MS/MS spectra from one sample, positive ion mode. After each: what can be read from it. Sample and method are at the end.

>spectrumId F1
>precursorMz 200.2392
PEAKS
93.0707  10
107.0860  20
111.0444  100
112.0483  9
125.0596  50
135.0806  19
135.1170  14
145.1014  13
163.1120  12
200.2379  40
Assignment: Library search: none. Formula: undetermined. RT 17.6 min.

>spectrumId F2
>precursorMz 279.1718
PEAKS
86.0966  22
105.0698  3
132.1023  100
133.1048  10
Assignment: Ion C15H23N2O3+, likely [M+H]+ of C15H22N2O3; structure open. Class: Carboxylic acids and derivatives. (p = 0.84). RT 18.2 min.
Assigned peaks: m/z 132.1023 C6H14NO2+ | m/z 86.0966 C5H12N+
Possible structures for C15H22N2O3 [M+H]+ (probability): Cc1ccc(NC(=O)NC(CC(C)C)C(=O)O)cc1C, p=33% | CCC(C)C(NC(=O)Nc1cc(C)ccc1C)C(=O)O, p=10% | Cc1ccc(NC(=O)NC(CC(C)C)C(=O)O)c(C)c1, p=6% | Cc1ccc(CNC(=O)NC(CC(C)C)C(=O)O)cc1, p=5% | something else, p=46%

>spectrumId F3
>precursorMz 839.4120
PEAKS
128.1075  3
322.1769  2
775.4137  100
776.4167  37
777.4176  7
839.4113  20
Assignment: Ion C39H60N8NaO9S+, likely [M+Na]+ of C39H60N8O9S; structure open. (p = 0.85). RT 18.9 min.

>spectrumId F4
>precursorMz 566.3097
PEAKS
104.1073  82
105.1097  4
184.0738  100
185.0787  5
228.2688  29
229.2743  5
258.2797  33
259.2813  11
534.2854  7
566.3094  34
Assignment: Best ion formula, uncertain: C26H49NO10P+. (p = 0.63). RT 19.1 min.
Assigned peaks: m/z 566.3094 C26H49NO10P+ (precursor) | m/z 534.2854 C25H45NO9P+ (loss of CH4O) | m/z 258.2797 C16H36NO+ | m/z 228.2688 C15H34N+ | m/z 184.0738 C5H15NO4P+ | m/z 104.1073 C5H14NO+

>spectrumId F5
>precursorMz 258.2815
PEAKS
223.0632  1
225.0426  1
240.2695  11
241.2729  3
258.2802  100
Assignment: Best ion formula, uncertain: C16H36NO+. (p = 0.79). RT 19.2 min.
Assigned peaks: m/z 258.2802 C16H36NO+ (precursor) | m/z 240.2695 C16H34N+ (loss of H2O)

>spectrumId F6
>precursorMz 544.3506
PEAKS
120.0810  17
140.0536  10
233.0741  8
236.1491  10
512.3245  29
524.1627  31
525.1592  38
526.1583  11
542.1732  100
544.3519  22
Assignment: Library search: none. Formula: undetermined. Precursor loses CH4O to 512.3245. Fragments with one fitting formula: 120.0810 C8H10N+. Often a marker: 120.0810 (phenylalanine immonium); isomers are possible. RT 19.5 min.

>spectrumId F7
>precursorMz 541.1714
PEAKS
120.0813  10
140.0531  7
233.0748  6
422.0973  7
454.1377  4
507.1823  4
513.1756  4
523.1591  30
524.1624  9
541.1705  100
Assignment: Ion C25H29N6O4S2+, likely [M+H]+ of C25H28N6O4S2; structure open. (p = 0.80). RT 19.6 min.
Assigned peaks: m/z 541.1705 C25H29N6O4S2+ (precursor) | m/z 523.1591 C25H27N6O3S2+ (loss of H2O) | m/z 513.1756 C24H29N6O3S2+ (loss of CO) | m/z 507.1823 C25H27N6O4S+ (loss of H2S) | m/z 233.0748 C12H13N2OS+ | m/z 140.0531 C7H10NS+ | m/z 120.0813 C8H10N+

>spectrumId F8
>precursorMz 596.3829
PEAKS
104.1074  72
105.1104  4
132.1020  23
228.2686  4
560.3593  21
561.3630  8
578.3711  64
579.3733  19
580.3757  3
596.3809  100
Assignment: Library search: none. Formula: undetermined. Precursor loses H2O to 578.3711, 2 H2O to 560.3593. Fragments with one fitting formula: 104.1074 C5H14NO+. Often a marker: 104.1074 (choline); isomers are possible. RT 19.7 min.

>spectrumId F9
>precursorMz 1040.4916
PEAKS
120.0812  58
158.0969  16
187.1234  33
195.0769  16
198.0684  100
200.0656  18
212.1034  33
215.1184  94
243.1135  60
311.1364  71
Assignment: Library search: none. Formula: undetermined. Fragments with one fitting formula: 158.0969 C11H12N+, 120.0812 C8H10N+. Often a marker: 120.0812 (phenylalanine immonium); isomers are possible. RT 19.8 min.

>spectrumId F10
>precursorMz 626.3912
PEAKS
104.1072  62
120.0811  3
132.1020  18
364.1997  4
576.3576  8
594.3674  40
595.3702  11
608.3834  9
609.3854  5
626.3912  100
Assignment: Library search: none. Candidate ion formulas, none certain: C33H56NO10+ (score 0.57, explains 100%). Assuming C33H56NO10+: peaks explained: 608.3834 C33H54NO9+, 594.3674 C32H52NO9+, 576.3576 C32H50NO8+, 364.1997 C16H30NO8+, 132.1020 C6H14NO2+, 120.0811 C8H10N+, 104.1072 C5H14NO+. RT 20.0 min.

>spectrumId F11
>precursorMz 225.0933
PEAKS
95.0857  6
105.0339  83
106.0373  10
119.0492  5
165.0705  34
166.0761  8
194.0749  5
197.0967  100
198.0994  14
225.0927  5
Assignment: [M+H-H2O]+ of C15H14O3; best candidate, uncertain: methyl 2-hydroxy-2,2-diphenylacetate, COC(=O)C(O)(c1ccccc1)c1ccccc1. (p = 0.66). RT 20.2 min.
Assigned peaks: m/z 225.0927 C15H13O2+ (precursor) | m/z 197.0967 C14H13O+ (loss of CO) | m/z 165.0705 C13H9+ (loss of C2H4O2) | m/z 119.0492 C8H7O+ | m/z 105.0339 C7H5O+
Possible structures for C15H14O3 [M+H-H2O]+ (probability): methyl 2-hydroxy-2,2-diphenylacetate, COC(=O)C(O)(c1ccccc1)c1ccccc1, p=66% | something else, p=34%

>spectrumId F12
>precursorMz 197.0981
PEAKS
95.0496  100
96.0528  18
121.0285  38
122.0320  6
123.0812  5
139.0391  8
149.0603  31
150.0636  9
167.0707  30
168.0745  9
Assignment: Probably not a sample metabolite as such: calcium adduct ion, CaC8H17N2O+. (p = 0.53). RT 20.3 min.

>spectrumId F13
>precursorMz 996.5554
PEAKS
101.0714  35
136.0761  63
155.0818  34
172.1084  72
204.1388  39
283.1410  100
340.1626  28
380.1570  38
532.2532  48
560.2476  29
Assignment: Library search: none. Formula: undetermined. Fragments with one fitting formula: 101.0714 C4H9N2O+. RT 20.6 min.

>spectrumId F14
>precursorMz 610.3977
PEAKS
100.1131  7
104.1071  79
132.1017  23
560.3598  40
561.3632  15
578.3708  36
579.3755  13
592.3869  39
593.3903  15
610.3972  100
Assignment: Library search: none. Candidate ion formulas, none certain: C33H56NO9+ (score 0.78, explains 100%); C31H57NNaO9+ (score 0.12, explains 100%). Top candidate: [M+H]+ of C33H55NO9. Assuming C33H56NO9+: assigned ions: 592.3869 C33H54NO8+, 578.3708 C32H52NO8+, 560.3598 C32H50NO7+, 132.1017 C6H14NO2+, 104.1071 C5H14NO+, 100.1131 C6H14N+. Precursor loses H2O to 592.3869, CH4O to 578.3708. RT 20.8 min.

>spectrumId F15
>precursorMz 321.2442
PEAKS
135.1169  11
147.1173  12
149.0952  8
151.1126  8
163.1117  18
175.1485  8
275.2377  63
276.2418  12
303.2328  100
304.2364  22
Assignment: [M+H]+ of C20H32O3; a weak lead is 12,15-Epoxy-13,14-dimethyloctadeca-12,14,16-trienoic acid, CC=Cc1oc(CCCCCCCCCCC(=O)O)c(C)c1C or something close to it. (p = 0.56). RT 21.2 min.
Assigned peaks: m/z 303.2328 C20H31O2+ (loss of H2O) | m/z 275.2377 C19H31O+ (loss of CH2O2) | m/z 175.1485 C13H19+ | m/z 163.1117 C11H15O+ | m/z 151.1126 C10H15O+ | m/z 149.0952 C10H13O+ | m/z 147.1173 C11H15+ | m/z 135.1169 C10H15+
Possible structures for C20H32O3 [M+H]+ (probability): 12,15-Epoxy-13,14-dimethyloctadeca-12,14,16-trienoic acid, CC=Cc1oc(CCCCCCCCCCC(=O)O)c(C)c1C, p=56% | 6-Oxocativic acid, CC1=CC(=O)C2C(C)(C)CCCC2(C)C1CCC(C)CC(=O)O, p=6% | something else, p=38%

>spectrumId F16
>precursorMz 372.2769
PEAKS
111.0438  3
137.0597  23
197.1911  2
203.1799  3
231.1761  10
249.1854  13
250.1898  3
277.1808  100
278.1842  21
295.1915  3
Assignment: Ion C20H38NO5+, likely [M+NH4]+ of C20H34O5; structure open. (p = 0.78). RT 21.5 min.
Assigned peaks: m/z 277.1808 C17H25O3+ (loss of C3H13NO2) | m/z 137.0597 C8H9O2+

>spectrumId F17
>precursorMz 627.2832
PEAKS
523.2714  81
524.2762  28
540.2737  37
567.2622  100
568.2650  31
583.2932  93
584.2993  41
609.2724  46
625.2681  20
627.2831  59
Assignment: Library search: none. Candidate ion formulas, none certain: C34H43O11+ (score 0.75, explains 87%). Top candidate: [M+H]+ of C34H42O11. Assuming C34H43O11+: assigned ions: 609.2724 C34H41O10+, 583.2932 C33H43O9+, 567.2622 C32H39O9+, 523.2714 C31H39O7+. Precursor loses H2O to 609.2724, CO2 to 583.2932, C2H4O2 to 567.2622. RT 21.6 min.

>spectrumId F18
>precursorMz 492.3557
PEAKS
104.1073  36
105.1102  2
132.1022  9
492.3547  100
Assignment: Best ion formula, uncertain: C25H50NO8+. (p = 0.57). RT 21.8 min.
Assigned peaks: m/z 492.3547 C25H50NO8+ (precursor) | m/z 132.1022 C6H14NO2+ | m/z 104.1073 C5H14NO+

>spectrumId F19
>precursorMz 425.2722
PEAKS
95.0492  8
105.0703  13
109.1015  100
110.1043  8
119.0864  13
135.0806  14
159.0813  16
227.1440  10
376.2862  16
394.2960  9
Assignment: [M+H]+ of C27H36O4; a weak lead is Apo-10a(2)-fucoxanthinal, CC(C=CC=O)=CC=CC=C(C)C=CC=C(C)C(=O)CC12OC1(C)CC(O)CC2(C)C or something close to it. Class: Prenol lipids. (p = 0.50). RT 22.1 min.
Assigned peaks: m/z 227.1440 C16H19O+ | m/z 159.0813 C11H11O+ | m/z 135.0806 C9H11O+ | m/z 119.0864 C9H11+ | m/z 109.1015 C8H13+ | m/z 105.0703 C8H9+ | m/z 95.0492 C6H7O+
Possible structures for C27H36O4 [M+H]+ (probability): Apo-10a(2)-fucoxanthinal, CC(C=CC=O)=CC=CC=C(C)C=CC=C(C)C(=O)CC12OC1(C)CC(O)CC2(C)C, p=40% | CC(C=CC=O)=CC=CC=C(C)C=CC=C(C)C(=O)CC(=O)C1(C)CC(O)CC1(C)C (in silico), p=5% | something else, p=55%

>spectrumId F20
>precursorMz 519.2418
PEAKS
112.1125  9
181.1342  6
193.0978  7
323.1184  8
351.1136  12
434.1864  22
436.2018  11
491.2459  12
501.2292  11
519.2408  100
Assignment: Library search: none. Candidate ion formulas, none certain: C23H39N2O9S+ (score 0.17, explains 92%). Precursor loses H2O to 501.2292, CO to 491.2459. Fragments with one fitting formula: 112.1125 C7H14N+. RT 22.2 min.

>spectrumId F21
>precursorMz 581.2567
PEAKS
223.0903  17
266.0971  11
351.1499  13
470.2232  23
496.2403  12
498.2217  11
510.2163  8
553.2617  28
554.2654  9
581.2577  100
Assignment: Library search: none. Candidate ion formulas, none certain: C28H41N2O9S+ (score 0.16, explains 95%). Precursor loses CO to 553.2617. RT 22.4 min.

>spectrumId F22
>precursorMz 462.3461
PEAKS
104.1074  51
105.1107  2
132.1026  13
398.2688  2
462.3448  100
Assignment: [M+H]+ of C24H47NO7; a weak lead is LDGCC 14:0, CCCCCCCCCCCCCC(=O)OCC(O)COC(OCC[N+](C)(C)C)C(=O)[O-] or something close to it. A better scan would help confirm this. (p = 0.57). RT 22.5 min.
Assigned peaks: m/z 462.3448 C24H48NO7+ (precursor) | m/z 132.1026 C6H14NO2+ | m/z 104.1074 C5H14NO+
Possible structures for C24H47NO7 [M+H]+ (probability): LDGCC 14:0, CCCCCCCCCCCCCC(=O)OCC(O)COC(OCC[N+](C)(C)C)C(=O)[O-], p=57% | something else, p=43%

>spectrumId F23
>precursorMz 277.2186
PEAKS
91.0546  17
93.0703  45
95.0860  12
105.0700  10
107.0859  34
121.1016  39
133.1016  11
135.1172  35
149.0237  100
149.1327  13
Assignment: The ion is C18H29O2+. Class: Fatty Acyls. (p = 1.00). RT 22.7 min.
Assigned peaks: m/z 149.1327 C11H17+ | m/z 135.1172 C10H15+ | m/z 133.1016 C10H13+ | m/z 121.1016 C9H13+ | m/z 107.0859 C8H11+ | m/z 105.0700 C8H9+ | m/z 95.0860 C7H11+ | m/z 93.0703 C7H9+ | m/z 91.0546 C7H7+

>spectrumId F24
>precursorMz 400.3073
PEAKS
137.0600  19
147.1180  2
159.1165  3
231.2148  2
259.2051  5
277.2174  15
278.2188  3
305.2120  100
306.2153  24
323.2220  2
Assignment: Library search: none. Candidate ion formulas, none certain: C22H42NO5+ (score 0.22, explains 46%). RT 23.0 min.

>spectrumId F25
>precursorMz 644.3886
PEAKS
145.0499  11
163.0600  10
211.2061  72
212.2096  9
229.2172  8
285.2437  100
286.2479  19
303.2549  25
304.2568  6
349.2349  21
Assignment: Best ion formula, uncertain: C29H58NO14+. RT 23.2 min.
Assigned peaks: m/z 303.2549 C17H35O4+ | m/z 285.2437 C17H33O3+ | m/z 229.2172 C14H29O2+ | m/z 211.2061 C14H27O+ | m/z 163.0600 C6H11O5+ | m/z 145.0499 C6H9O4+

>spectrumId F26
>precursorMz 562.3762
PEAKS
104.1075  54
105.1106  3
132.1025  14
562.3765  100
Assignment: Likely LDGCC 22:6, CCC=CCC=CCC=CCC=CCC=CCC=CCCC(=O)OCC(O)COC(OCC[N+](C)(C)C)C(=O)[O-] or a close isomer (C32H51NO7, [M+H]+). (p = 0.80). RT 23.3 min.
Assigned peaks: m/z 562.3765 C32H52NO7+ (precursor) | m/z 132.1025 C6H14NO2+ | m/z 104.1075 C5H14NO+
Possible structures for C32H51NO7 [M+H]+ (probability): LDGCC 22:6, CCC=CCC=CCC=CCC=CCC=CCC=CCCC(=O)OCC(O)COC(OCC[N+](C)(C)C)C(=O)[O-], p=80% | something else, p=20%

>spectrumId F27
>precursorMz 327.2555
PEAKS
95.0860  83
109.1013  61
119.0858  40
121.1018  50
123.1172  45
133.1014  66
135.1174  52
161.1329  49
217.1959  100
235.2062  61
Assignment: Probably MG 16:2, C19H34O4, as [M+H]+. (p = 0.81). RT 23.4 min.
Assigned peaks: m/z 235.2062 C16H27O+ (loss of C3H8O3) | m/z 217.1959 C16H25+ | m/z 161.1329 C12H17+ | m/z 135.1174 C10H15+ | m/z 133.1014 C10H13+ | m/z 123.1172 C9H15+ | m/z 121.1018 C9H13+ | m/z 119.0858 C9H11+ | m/z 109.1013 C8H13+ | m/z 95.0860 C7H11+

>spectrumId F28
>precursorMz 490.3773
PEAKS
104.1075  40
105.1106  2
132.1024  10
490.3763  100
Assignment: [M+H]+ of C26H51NO7; a weak lead is LDGCC 16:0, CCCCCCCCCCCCCCCC(=O)OCC(O)COC(OCC[N+](C)(C)C)C(=O)[O-] or something close to it. (p = 0.56). RT 23.7 min.
Assigned peaks: m/z 490.3763 C26H52NO7+ (precursor) | m/z 132.1024 C6H14NO2+ | m/z 104.1075 C5H14NO+
Possible structures for C26H51NO7 [M+H]+ (probability): LDGCC 16:0, CCCCCCCCCCCCCCCC(=O)OCC(O)COC(OCC[N+](C)(C)C)C(=O)[O-], p=56% | something else, p=44%

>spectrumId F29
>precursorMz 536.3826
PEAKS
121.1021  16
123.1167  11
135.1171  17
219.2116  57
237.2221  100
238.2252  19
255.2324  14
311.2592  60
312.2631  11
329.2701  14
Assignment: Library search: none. Formula: undetermined. Fragments with one fitting formula: 135.1171 C10H15+, 123.1167 C9H15+, 121.1021 C9H13+. RT 24.1 min.

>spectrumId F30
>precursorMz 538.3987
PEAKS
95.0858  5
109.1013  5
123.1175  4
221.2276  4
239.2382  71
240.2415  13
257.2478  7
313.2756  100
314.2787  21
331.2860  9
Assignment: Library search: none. Formula: undetermined. Fragments with one fitting formula: 109.1013 C8H13+, 95.0858 C7H11+. RT 24.9 min.

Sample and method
Source given for the study: freshwater phytoplankton environmental sample
Instrument: impact
Sample metadata: method: C18 reversed-phase, ESI positive, Bruker Impact HD QTOF; material: plankton net biomass from pond surface water; setting: eutrophic fishpond; extract: 75% methanol in water
Title: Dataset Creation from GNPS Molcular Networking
Keywords: cyanobacteria, cyanopeptides, eutrophication, harmful bloom
